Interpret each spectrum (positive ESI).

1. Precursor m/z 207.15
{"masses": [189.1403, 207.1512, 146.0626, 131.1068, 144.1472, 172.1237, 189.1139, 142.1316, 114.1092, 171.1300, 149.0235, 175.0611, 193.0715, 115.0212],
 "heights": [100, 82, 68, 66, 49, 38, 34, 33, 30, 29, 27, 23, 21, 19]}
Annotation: No confident match or formula. Retention 4.6 min.

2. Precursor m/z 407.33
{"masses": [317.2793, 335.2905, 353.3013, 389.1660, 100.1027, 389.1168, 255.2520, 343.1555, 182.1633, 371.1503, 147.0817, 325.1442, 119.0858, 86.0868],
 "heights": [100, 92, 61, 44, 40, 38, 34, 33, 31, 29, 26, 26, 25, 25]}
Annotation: Small ions: 119.0858 C9H11+. Retention 4.6 min.

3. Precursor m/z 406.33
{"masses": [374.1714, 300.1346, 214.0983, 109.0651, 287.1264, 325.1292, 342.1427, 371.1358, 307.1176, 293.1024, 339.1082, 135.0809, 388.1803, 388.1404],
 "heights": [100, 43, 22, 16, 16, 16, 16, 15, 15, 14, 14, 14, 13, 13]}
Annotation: Small ions: 135.0809 C9H11O+, 109.0651 C7H9O+. Retention 4.7 min.

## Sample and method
Source given for the study: environmental samples
Instrument: Q Exactive
Setting: coral reef, Moorea
Extract: solid-phase extraction (PPL)
Material: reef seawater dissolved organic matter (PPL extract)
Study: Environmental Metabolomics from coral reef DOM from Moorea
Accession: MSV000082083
